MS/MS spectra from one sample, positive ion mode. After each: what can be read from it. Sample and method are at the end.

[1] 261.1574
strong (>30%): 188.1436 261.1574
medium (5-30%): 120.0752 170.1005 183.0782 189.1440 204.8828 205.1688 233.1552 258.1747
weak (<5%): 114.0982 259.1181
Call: Ion formula probably C15H21N2O2+. This scan alone may not settle the call. Retention 3.5 min.

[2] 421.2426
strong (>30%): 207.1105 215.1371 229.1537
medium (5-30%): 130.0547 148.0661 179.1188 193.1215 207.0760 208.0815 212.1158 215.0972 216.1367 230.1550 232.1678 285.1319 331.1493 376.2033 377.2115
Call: Likely formula C21H32N4O5 ([M+H]+, ion C21H33N4O5+). Likely class: Carboxylic acids and derivatives. This scan alone may not settle the call. Retention 3.7 min.
Annotated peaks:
- 179.1188: C10H15N2O+
- 193.1215: C12H17O2+
- 207.0760: C10H11N2O3+
- 215.1371: C10H19N2O3+
- 216.1367: C14H18NO+
- 229.1537: C11H21N2O3+

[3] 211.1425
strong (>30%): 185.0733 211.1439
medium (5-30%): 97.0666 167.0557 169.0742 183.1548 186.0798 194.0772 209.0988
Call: Ion formula probably C11H19N2O2+. This scan alone may not settle the call. Retention 3.9 min.

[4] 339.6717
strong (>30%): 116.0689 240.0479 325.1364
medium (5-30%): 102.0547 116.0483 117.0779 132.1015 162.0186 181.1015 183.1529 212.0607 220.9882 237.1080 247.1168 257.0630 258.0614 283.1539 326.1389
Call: Small ions: 116.0689 C5H10NO2+, 102.0547 C4H8NO2+. Retention 4.0 min.

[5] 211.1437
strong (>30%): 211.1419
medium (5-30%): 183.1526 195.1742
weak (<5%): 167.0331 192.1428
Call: Ion formula probably C11H19N2O2+. Retention 4.0 min.

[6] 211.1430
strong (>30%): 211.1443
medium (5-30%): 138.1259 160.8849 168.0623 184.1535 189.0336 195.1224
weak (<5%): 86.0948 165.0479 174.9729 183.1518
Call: The ion is C11H19N2O2+. This scan alone may not settle the call. Retention 4.1 min.

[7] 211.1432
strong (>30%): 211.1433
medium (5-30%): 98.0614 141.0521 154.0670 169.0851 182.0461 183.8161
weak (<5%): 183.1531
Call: Ion formula probably C11H19N2O2+. Retention 4.1 min.

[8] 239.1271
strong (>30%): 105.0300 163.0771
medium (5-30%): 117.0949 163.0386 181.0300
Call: The ion is C13H19O4+. This scan alone may not settle the call. Retention 4.1 min.

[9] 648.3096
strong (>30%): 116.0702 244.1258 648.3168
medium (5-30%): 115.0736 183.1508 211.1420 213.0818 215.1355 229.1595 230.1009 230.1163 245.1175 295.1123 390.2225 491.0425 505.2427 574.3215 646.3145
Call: Likely formula C31H43N7O7 ([M+Na]+, ion C31H43N7NaO7+). This ion alone may not settle the call. Retention 4.2 min.
Annotated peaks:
- 116.0702: C5H10NO2+
- 183.1508: C10H19N2O+
- 215.1355: C8H20N2NaO3+
- 229.1595: C16H21O+

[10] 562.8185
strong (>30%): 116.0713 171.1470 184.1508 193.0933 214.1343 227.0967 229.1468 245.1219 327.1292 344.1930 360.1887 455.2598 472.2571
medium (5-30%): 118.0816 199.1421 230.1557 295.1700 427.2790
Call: Small ions: 116.0713 C5H10NO2+. Retention 4.2 min.

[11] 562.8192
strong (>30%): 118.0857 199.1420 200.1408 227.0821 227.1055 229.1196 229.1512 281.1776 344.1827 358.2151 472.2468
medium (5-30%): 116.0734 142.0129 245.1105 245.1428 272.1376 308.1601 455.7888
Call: Small ions: 142.0129 C5H4NO4+, 118.0857 C5H12NO2+. Retention 4.2 min.

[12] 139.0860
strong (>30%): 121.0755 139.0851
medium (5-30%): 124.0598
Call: The ion is C7H11N2O+. This scan alone may not settle the call. Retention 4.2 min.
Annotated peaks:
- 121.0755: C7H9N2+ loss of H2O
- 139.0851: C7H11N2O+ (precursor)

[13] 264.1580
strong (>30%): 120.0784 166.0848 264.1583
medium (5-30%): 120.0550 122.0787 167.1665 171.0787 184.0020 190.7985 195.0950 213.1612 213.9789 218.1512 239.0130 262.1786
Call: Likely formula C15H21NO3 ([M+H]+, ion C15H22NO3+). Retention 4.3 min.
Structure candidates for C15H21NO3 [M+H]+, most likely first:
- Phe-C6:0, CCCCCC(=O)NC(Cc1ccccc1)C(=O)O, p=0.30
- 2-(4-methylpentanoylamino)-3-phenylpropanoic acid, CC(C)CCC(=O)NC(Cc1ccccc1)C(=O)O, p=0.30
- not listed, p=0.40
Annotated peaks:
- 166.0848: C9H12NO2+ loss of C6H10O
- 171.0787: C12H11O+ loss of C3H11NO2
- 218.1512: C14H20NO+ loss of CH2O2
- 264.1583: C15H22NO3+ (precursor)

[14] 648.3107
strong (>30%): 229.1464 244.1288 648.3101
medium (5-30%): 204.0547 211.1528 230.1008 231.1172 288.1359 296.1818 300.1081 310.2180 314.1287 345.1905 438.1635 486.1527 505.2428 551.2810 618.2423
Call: Likely formula C31H43N7O7 ([M+Na]+, ion C31H43N7NaO7+). This ion alone may not settle the call. Retention 4.4 min.
Annotated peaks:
- 229.1464: C13H17N4+
- 486.1527: C26H25NNaO7+
- 648.3101: C31H43N7NaO7+ (precursor)

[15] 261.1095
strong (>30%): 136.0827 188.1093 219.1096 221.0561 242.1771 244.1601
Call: Ion formula probably C15H17O4+. This scan alone may not settle the call. Much of the strong signal is not assigned to this ion. Retention 4.4 min.

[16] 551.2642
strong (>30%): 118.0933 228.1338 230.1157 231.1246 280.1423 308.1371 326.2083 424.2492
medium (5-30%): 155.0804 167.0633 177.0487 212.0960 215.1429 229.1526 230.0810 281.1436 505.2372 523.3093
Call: Likely formula C28H34N6O6 ([M+H]+, ion C28H35N6O6+). Likely class: Carboxylic acids and derivatives. This scan alone may not settle the call. Retention 4.5 min.
Annotated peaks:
- 155.0804: C7H11N2O2+
- 215.1429: C15H19O+
- 228.1338: C10H18N3O3+
- 229.1526: C11H21N2O3+
- 230.0810: C13H12NO3+

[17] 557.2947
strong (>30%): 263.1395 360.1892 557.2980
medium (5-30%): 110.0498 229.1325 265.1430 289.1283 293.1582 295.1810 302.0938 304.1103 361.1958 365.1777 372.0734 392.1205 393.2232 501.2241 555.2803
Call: Likely formula C29H40N4O7 ([M+H]+, ion C29H41N4O7+). This scan alone may not settle the call. Retention 4.6 min.
Annotated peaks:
- 229.1325: C14H17N2O+
- 263.1395: C14H19N2O3+
- 295.1810: C19H23N2O+
- 360.1892: C19H26N3O4+
- 557.2980: C29H41N4O7+ (precursor)

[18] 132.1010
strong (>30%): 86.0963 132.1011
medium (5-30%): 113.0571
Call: Likely formula C6H13NO2 ([M+H]+, ion C6H14NO2+). Likely class: Carboxylic acids and derivatives. This scan alone may not settle the call. Retention 4.8 min.
Structure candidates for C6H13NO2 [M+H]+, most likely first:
- Leucine, CC(C)CC(N)C(=O)O, p=0.44
- Isoleucine, CCC(C)C(N)C(=O)O, p=0.09
- not listed, p=0.47
Annotated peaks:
- 86.0963: C5H12N+ loss of CH2O2
- 132.1011: C6H14NO2+ (precursor)

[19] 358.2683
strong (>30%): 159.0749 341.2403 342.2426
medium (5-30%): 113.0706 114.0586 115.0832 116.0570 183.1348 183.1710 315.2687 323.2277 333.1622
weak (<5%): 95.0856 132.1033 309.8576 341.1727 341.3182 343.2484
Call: Tentatively Citrulline-C12:0, CCCCCCCCCCCC(=O)NC(CCCNC(N)=O)C(=O)O or a related isomer (C18H35N3O4, [M+H]+). This structure is predicted, not taken from a compound database. Likely class: Carboxylic acids and derivatives. Retention 4.9 min.
Structure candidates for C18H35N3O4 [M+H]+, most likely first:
- Citrulline-C12:0, CCCCCCCCCCCC(=O)NC(CCCNC(N)=O)C(=O)O (in silico), p=0.87
- not listed, p=0.13
Annotated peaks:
- 95.0856: C7H11+
- 113.0706: C5H9N2O+
- 132.1033: C6H14NO2+
- 159.0749: C6H11N2O3+
- 341.2403: C18H33N2O4+ loss of NH3

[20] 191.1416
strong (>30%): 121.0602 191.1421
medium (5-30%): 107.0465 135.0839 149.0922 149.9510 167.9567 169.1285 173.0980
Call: The ion is C13H19O+. This scan alone may not settle the call. Retention 5.0 min.

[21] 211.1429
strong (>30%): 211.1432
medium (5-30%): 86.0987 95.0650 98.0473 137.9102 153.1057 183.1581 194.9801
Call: Ion formula probably C11H19N2O2+. This scan alone may not settle the call. Retention 5.1 min.

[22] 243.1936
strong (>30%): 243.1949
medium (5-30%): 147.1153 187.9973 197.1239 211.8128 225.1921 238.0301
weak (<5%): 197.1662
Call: Ion formula probably C14H27O3+. This scan alone may not settle the call. Retention 5.2 min.

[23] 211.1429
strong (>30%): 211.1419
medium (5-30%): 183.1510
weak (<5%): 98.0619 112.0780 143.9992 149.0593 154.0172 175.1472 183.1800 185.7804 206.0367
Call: Ion formula probably C11H19N2O2+. Retention 5.3 min.

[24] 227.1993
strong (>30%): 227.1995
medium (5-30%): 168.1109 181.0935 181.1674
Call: Ion formula probably C14H27O2+. This scan alone may not settle the call. Retention 5.5 min.

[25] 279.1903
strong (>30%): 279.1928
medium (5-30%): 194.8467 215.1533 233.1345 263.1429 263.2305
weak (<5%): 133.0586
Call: Ion formula probably C15H28NaO3+. This ion alone may not settle the call. Retention 5.5 min.

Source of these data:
Organism or sample type: Staphylococcus epidermidis
Mass spectrometer: maXis
Study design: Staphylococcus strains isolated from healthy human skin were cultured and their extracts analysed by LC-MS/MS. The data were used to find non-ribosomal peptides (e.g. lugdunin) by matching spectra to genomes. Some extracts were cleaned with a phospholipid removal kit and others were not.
This injection: setting: healthy human skin isolate; extract: methanol; medium: Tryptic Soy Broth; material: bacterial culture supernatant extract
Study: Staphylococcus healthy skin isolates
Accession: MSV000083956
